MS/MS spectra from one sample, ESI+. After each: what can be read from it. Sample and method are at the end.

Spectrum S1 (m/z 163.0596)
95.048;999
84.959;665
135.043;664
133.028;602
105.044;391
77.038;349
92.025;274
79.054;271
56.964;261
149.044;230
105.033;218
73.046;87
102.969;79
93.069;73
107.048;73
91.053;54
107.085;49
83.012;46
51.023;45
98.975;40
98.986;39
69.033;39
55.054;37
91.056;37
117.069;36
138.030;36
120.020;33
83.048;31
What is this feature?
Best ion formula, uncertain: C6H11O5+. Observed at 7.8 min.

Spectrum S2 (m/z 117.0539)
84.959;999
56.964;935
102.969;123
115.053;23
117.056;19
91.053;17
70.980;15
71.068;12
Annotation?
Best ion formula, uncertain: C5H9O3+. This spectrum alone may not be enough to confirm it. Much of the strong signal is not assigned to this ion. Observed at 7.7 min.

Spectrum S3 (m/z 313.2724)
103.038;999 C4H7O3+
89.059;838
87.043;385 C4H7O2+
133.085;310
131.069;190 C6H11O3+
57.069;180 C4H9+
300.061;129
59.049;116 C3H7O+
71.085;96 C5H11+
177.111;94
175.096;89
147.064;82
57.033;73 C3H5O+
103.074;68 C5H11O2+
85.100;58 C6H13+
58.073;52
284.028;51
251.147;47
163.096;46
297.152;42
301.058;39
95.085;39
72.088;35
83.085;29
188.954;28
206.964;28
195.122;26
81.069;26
Which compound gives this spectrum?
Best ion formula, uncertain: C19H37O3+. Confidence 0.53. Observed at 7.8 min.

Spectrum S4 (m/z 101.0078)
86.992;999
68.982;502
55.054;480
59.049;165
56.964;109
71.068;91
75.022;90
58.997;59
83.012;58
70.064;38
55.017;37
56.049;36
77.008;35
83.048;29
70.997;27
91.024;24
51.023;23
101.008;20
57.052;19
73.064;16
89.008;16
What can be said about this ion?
Likely magnesium adduct ion: MgC2H5O3+. Confidence 0.97. Observed at 7.8 min.

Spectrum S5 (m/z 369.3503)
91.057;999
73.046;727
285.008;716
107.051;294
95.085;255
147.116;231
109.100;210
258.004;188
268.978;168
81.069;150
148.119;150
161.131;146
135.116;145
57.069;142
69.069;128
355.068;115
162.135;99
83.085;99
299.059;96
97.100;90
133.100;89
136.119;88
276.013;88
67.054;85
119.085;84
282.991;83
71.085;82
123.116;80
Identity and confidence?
Composition C27H45+; not identified further. This scan alone may not settle the call. Much of the strong signal is not assigned to this ion. Observed at 7.8 min.

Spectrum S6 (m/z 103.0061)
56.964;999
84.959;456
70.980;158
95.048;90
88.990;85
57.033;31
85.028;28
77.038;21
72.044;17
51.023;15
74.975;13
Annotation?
Likely inorganic or metal-containing ion. Confidence 0.80. Observed at 7.8 min.

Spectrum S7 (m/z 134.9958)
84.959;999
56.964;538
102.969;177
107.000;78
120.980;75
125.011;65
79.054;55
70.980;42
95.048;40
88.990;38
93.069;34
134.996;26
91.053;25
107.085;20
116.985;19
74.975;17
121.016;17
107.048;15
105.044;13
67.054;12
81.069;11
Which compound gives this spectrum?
Likely calcium adduct ion: CaC2H7O4+. Confidence 0.78. Observed at 7.8 min.

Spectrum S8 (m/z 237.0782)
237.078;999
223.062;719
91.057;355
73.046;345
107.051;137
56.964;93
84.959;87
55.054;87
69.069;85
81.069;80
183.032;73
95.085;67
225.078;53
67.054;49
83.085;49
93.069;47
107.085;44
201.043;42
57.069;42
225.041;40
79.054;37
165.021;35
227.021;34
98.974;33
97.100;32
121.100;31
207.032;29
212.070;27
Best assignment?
Likely siloxane background ion. Confidence 0.95. Observed at 7.9 min.

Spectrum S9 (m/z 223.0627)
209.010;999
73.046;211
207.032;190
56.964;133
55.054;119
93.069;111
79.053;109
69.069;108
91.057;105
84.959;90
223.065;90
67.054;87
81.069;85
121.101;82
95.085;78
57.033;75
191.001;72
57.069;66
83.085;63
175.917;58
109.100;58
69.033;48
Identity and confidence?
Fragments with one fitting formula: 95.085 C7H11+, 93.069 C7H9+, 83.085 C6H11+, 81.069 C6H9+, 79.053 C6H7+, 69.069 C5H9+, 67.054 C5H7+, 57.069 C4H9+, 57.033 C3H5O+, 55.054 C4H7+. No formula scored well. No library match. Observed at 7.8 min.

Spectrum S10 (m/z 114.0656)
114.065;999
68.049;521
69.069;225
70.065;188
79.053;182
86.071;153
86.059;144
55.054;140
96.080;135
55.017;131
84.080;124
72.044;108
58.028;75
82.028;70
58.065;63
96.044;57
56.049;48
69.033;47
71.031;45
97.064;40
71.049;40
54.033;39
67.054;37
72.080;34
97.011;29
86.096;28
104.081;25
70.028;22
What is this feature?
Ion C4H8N3O+, likely [M+H]+ of C4H7N3O; structure open. Observed at 7.8 min.

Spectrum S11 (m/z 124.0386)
112.038;999
124.038;927 C6H6NO2+ (precursor)
96.044;865 C5H6NO+ loss of CO
81.052;369
80.049;288 C5H6N+ loss of CO2
59.930;261
68.049;240 C4H6N+ loss of C2O2
69.044;182
78.033;109 C5H4N+ loss of CH2O2
55.029;109
59.940;108
96.080;101
97.047;93
67.028;90
79.054;69
53.038;69 C4H5+ loss of C2HNO2
82.064;65
94.028;55 C5H4NO+ loss of CH2O
81.057;50
109.051;48
67.054;41
55.054;40
51.022;35
106.064;35
109.966;35
68.057;30
97.040;30
69.033;28
Best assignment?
Ion C6H6NO2+, likely [M+H]+ of C6H5NO2; structure open. Confidence 0.79. Observed at 7.9 min.

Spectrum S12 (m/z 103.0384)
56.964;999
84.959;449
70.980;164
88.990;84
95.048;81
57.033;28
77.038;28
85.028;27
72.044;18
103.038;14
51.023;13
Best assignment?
Best ion formula, uncertain: C4H7O3+. This spectrum alone may not be enough to confirm it. Much of the strong signal is not assigned to this ion. Observed at 7.9 min.

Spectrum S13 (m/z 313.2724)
57.069;999 C4H9+
71.085;565 C5H11+
299.060;534
313.272;438 C19H37O3+ (precursor)
85.100;324 C6H13+
57.033;306 C3H5O+
95.085;255 C7H11+
81.069;222 C6H9+
283.029;188
83.085;147 C6H11+
109.100;147 C8H13+
69.069;138 C5H9+
89.059;130
103.038;121 C4H7O3+
67.054;110 C5H7+
55.054;107 C4H7+
97.100;84 C7H13+
300.061;72
123.116;61 C9H15+
103.074;57 C5H11O2+
266.998;50
257.248;38
87.043;37
284.030;31
133.085;26
84.959;26
56.964;25
135.116;23
Best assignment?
Tentatively the lipid MG 16:0 (C19H38O4, [M+H-H2O]+). Confidence 0.63. Observed at 7.8 min.

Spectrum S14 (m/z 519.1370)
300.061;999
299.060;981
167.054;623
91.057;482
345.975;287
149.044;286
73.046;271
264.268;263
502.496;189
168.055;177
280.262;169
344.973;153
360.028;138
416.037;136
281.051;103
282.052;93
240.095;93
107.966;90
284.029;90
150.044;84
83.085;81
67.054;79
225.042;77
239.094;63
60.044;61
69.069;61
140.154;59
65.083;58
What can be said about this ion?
Fragments with one fitting formula: 83.085 C6H11+, 69.069 C5H9+, 67.054 C5H7+, 60.044 C2H6NO+. No formula scored well. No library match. Observed at 7.8 min.

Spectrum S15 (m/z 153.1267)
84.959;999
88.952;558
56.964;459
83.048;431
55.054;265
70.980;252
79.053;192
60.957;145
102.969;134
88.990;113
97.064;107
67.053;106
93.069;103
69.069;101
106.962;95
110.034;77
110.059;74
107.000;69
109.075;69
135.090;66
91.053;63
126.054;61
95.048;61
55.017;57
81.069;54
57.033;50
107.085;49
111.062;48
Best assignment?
Ion C10H17O+, likely [M+H]+ of C10H16O; structure open. Much of the strong signal is not assigned to this ion. Observed at 7.8 min.

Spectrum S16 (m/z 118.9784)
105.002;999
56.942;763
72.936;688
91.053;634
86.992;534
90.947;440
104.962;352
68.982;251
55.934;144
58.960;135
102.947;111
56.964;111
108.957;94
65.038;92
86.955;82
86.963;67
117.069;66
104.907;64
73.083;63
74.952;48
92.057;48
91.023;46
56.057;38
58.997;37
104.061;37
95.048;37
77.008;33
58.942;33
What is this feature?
Likely iron adduct ion: FeC2H7O2+. Confidence 0.97. Observed at 7.8 min.

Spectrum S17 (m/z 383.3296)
383.329;999 C27H43O+ (precursor)
81.069;331 C6H9+
331.073;237
95.084;159 C7H11+
57.069;132 C4H9+
313.063;114
135.116;85 C10H15+
247.241;85 C18H31+
158.926;82
109.100;81 C8H13+
288.989;80
307.001;77
327.080;75
175.110;68 C12H15O+
71.085;66 C5H11+
157.100;65 C12H13+
69.069;63 C5H9+
83.085;62 C6H11+
67.054;57 C5H7+
107.048;55 C7H7O+
161.095;54 C11H13O+
245.000;54
349.082;50
93.069;49 C7H9+
107.084;49 C8H11+
301.062;40
97.100;36 C7H13+
270.979;36
Which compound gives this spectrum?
Tentatively 3,5-cholestadien-7-one, CC(C)CCCC(C)C1CCC2C3C(=O)C=C4C=CCCC4(C)C3CCC12C or a related isomer (C27H42O, [M+H]+). Likely class: Steroids and steroid derivatives. Confidence 0.51. Observed at 7.8 min.
Ranked candidates for C27H42O [M+H]+: 3,5-cholestadien-7-one, CC(C)CCCC(C)C1CCC2C3C(=O)C=C4C=CCCC4(C)C3CCC12C 0.41 | CC(C)CCCC(C)C1CCC2C3=CC=C4CC(=O)CCC4(C)C3CCC21C 0.20 | CC(C)CCCC(C)C1CCC2C3=CC(=O)C4CC=CCC4(C)C3CCC21C 0.06 | something else 0.33

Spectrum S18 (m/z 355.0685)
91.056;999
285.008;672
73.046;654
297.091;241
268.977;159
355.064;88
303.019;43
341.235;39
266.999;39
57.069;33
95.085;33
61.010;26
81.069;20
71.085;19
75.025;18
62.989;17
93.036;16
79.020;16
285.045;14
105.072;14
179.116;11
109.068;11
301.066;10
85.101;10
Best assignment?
Likely siloxane background ion. Confidence 0.95. Observed at 7.8 min.

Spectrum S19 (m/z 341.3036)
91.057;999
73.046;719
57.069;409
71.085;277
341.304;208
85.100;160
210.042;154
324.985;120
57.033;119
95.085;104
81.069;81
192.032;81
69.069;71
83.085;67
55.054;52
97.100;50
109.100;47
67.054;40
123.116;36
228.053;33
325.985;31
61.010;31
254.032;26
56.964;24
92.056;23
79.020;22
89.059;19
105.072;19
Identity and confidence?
Composition C21H41O3+; not identified further. Much of the strong signal is not assigned to this ion. Observed at 7.7 min.

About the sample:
Source: Homo sapiens
Acquired on: Orbitrap Fusion Lumos
Study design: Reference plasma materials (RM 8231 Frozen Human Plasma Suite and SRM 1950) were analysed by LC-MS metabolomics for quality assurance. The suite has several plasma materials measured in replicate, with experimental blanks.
Group: suite 2 material A
Extract: cold ethanol protein precipitation
Material: plasma (NIST RM 8231 suite)
Method: C18 HSS T3, positive mode
Data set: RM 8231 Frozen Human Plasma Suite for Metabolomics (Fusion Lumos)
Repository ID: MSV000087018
